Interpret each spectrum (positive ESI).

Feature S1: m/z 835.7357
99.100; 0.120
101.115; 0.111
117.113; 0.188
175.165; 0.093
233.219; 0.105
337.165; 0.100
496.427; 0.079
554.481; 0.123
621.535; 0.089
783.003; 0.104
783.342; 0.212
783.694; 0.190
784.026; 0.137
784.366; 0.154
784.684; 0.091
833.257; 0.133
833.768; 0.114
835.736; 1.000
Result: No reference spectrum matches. Formula: undetermined. Small ions: 117.113 C4H13N4+. Elutes at 578 s.

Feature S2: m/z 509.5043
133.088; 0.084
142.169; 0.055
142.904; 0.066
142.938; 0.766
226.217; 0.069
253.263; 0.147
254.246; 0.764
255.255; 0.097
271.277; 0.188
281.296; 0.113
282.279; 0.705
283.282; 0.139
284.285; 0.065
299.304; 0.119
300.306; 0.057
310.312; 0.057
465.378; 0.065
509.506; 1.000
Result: The ion is C32H65N2O2+. Elutes at 580 s.

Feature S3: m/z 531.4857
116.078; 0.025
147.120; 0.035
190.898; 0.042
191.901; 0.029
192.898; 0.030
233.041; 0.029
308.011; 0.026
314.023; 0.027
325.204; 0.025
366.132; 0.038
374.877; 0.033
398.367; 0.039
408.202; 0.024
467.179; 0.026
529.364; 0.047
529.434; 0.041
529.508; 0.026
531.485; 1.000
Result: Best ion formula, uncertain: C32H64N2NaO2+. Another ion of the same compound would help confirm this. Elutes at 580 s.

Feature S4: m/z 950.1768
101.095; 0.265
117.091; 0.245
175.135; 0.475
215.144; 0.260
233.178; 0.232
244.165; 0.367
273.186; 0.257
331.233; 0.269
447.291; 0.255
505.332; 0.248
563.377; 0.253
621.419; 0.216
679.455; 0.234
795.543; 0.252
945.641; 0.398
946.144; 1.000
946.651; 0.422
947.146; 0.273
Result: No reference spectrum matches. Formula: undetermined. Small ions: 117.091 C6H13O2+. Elutes at 583 s.

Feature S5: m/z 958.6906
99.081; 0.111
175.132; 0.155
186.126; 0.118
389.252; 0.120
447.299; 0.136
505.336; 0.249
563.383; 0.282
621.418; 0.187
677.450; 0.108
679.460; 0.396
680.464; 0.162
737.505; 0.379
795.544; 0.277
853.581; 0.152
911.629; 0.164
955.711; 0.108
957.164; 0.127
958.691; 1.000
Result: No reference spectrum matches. Formula: undetermined. Small ions: 99.081 C6H11O+. Elutes at 583 s.

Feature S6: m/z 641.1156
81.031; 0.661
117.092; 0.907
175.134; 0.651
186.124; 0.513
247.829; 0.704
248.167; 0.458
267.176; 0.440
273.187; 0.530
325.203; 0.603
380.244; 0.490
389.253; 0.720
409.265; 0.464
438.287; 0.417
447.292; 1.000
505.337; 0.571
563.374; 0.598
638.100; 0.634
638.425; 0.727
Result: Best ion formula, uncertain: C30H25O16+. A better scan would help confirm this. Much of the strong signal is not assigned to this ion. Elutes at 584 s.

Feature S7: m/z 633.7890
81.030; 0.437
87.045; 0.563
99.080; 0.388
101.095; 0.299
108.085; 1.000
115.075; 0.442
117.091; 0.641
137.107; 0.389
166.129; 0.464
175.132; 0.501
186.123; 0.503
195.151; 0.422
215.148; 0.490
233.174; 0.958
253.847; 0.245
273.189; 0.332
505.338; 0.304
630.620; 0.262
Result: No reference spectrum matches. Formula: undetermined. Small ions: 137.107 C8H13N2+, 117.091 C6H13O2+. Elutes at 587 s.

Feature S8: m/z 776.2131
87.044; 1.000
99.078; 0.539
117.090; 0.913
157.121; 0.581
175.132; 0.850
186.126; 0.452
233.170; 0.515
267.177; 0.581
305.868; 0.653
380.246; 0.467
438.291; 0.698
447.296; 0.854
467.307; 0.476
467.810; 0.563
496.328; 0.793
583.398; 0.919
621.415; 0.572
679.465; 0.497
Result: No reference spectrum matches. Formula: undetermined. Small ions: 87.044 C4H7O2+. Elutes at 587 s.

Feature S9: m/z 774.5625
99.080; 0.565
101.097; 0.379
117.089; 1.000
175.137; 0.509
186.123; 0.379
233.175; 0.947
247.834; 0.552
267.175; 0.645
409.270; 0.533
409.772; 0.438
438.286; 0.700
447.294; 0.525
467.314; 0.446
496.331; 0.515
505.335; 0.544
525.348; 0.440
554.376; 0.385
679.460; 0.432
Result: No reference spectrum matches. Formula: undetermined. Small ions: 101.097 C6H13O+, 99.080 C6H11O+. Elutes at 590 s.

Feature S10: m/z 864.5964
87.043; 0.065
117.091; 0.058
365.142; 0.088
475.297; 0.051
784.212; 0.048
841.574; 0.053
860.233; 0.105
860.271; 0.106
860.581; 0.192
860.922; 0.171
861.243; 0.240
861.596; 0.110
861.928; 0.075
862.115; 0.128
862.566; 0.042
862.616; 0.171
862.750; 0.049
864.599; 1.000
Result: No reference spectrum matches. Formula: undetermined. Small ions: 87.043 C4H7O2+. Elutes at 592 s.

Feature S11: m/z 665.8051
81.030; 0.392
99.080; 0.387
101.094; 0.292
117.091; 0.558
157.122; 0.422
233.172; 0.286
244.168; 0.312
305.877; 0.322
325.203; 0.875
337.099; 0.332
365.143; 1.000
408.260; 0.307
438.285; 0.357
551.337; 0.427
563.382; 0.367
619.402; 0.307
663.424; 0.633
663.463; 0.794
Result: Reads as inorganic or metal-containing ion. A better scan would help confirm this. Elutes at 592 s.

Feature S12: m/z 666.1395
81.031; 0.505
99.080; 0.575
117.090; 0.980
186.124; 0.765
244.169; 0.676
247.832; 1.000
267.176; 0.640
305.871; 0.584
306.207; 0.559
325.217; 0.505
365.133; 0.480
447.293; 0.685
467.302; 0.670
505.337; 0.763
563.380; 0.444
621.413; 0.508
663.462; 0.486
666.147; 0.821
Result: Reads as inorganic or metal-containing ion. A better scan would help confirm this. Elutes at 595 s.

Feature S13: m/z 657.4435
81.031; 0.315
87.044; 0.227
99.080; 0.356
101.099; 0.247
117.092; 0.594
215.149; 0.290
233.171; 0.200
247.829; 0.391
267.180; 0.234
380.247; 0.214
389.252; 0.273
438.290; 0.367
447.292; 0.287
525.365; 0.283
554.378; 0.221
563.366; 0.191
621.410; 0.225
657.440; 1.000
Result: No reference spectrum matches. Formula: undetermined. Small ions: 117.092 C6H13O2+, 87.044 C4H7O2+. Elutes at 597 s.

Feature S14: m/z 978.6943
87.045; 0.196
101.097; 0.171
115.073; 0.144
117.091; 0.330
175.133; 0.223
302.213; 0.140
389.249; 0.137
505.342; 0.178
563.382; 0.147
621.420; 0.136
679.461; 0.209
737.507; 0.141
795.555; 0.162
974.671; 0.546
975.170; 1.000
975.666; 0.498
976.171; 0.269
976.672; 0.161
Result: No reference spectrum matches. Formula: undetermined. Small ions: 117.091 C6H13O2+, 101.097 C6H13O+, 87.045 C4H7O2+. Elutes at 598 s.

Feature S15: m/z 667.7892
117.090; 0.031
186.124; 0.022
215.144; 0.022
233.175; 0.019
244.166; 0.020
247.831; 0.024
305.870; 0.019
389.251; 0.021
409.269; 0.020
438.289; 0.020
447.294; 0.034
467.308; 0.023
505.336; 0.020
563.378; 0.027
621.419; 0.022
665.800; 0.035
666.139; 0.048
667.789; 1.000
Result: Reads as inorganic or metal-containing ion. A better scan would help confirm this. Elutes at 598 s.

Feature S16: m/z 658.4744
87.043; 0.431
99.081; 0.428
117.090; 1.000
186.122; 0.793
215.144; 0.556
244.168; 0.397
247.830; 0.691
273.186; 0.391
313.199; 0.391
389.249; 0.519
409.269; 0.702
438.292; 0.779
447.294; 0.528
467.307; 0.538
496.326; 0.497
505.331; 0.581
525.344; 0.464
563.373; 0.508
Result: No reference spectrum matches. Formula: undetermined. Small ions: 87.043 C4H7O2+. Elutes at 599 s.

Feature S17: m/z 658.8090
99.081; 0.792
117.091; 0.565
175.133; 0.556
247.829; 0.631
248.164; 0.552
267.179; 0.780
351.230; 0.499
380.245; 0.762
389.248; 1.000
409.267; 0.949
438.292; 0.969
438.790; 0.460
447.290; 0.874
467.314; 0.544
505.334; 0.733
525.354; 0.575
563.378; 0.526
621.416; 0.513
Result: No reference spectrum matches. Formula: undetermined. Small ions: 99.081 C6H11O+. Elutes at 601 s.

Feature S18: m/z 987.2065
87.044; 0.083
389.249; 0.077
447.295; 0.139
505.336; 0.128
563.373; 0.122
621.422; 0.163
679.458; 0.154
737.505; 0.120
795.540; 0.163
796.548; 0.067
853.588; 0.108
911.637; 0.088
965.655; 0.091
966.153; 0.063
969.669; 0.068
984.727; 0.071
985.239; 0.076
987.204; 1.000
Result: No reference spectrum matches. Formula: undetermined. Small ions: 87.044 C4H7O2+. Elutes at 603 s.

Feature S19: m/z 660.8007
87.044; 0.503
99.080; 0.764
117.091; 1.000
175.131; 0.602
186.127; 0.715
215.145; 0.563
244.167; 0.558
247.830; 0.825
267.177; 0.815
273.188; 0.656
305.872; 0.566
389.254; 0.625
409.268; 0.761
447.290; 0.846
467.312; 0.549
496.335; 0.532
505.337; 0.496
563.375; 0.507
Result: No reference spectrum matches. Formula: undetermined. Small ions: 117.091 C6H13O2+, 99.080 C6H11O+, 87.044 C4H7O2+. Elutes at 605 s.

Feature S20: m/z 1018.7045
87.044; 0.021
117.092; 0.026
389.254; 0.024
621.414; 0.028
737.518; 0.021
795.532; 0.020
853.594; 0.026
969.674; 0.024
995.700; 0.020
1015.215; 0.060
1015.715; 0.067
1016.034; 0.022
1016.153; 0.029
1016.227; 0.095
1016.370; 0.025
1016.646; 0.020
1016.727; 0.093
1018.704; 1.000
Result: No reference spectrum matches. Formula: undetermined. Small ions: 117.092 C6H13O2+, 87.044 C4H7O2+. Elutes at 610 s.

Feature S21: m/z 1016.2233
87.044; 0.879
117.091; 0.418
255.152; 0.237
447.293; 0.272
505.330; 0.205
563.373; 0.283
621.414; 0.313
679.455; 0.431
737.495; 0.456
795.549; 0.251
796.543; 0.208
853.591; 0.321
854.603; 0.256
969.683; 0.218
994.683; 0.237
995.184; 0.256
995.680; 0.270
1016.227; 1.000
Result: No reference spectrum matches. Formula: undetermined. Small ions: 117.091 C6H13O2+, 87.044 C4H7O2+. Elutes at 611 s.

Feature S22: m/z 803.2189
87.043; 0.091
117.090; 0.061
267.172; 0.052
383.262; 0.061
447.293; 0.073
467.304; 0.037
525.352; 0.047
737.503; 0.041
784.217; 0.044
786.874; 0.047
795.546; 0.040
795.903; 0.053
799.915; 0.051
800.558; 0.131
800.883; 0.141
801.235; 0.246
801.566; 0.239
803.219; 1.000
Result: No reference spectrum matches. Formula: undetermined. Small ions: 87.043 C4H7O2+. Elutes at 612 s.

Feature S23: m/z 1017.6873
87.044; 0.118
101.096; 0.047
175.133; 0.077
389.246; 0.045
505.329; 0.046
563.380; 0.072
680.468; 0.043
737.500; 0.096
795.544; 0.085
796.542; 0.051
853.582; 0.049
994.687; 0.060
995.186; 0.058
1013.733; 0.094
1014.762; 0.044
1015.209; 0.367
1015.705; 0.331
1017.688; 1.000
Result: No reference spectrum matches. Formula: undetermined. Small ions: 101.096 C6H13O+, 87.044 C4H7O2+. Elutes at 613 s.

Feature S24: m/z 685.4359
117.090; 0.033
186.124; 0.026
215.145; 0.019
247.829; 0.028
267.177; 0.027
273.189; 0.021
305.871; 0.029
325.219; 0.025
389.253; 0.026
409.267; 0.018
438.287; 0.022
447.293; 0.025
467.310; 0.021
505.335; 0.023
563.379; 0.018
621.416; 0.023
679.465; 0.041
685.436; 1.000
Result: Best ion formula, uncertain: C42H63NaO4P+. Another ion of the same compound would help confirm this. Elutes at 617 s.

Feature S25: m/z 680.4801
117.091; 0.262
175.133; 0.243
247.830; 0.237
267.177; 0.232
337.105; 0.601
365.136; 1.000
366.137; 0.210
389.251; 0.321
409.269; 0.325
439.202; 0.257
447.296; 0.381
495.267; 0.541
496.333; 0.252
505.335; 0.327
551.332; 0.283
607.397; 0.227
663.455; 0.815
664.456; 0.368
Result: Best ion formula, uncertain: C42H67NO4P+. A better scan would help confirm this. Elutes at 617 s.

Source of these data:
Organism or sample type: Homo sapiens
Mass spectrometer: maXis
Study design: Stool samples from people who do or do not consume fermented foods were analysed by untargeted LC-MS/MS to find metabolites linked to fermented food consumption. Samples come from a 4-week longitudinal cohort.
Sample: material: feces
Title: Danone fermentation study
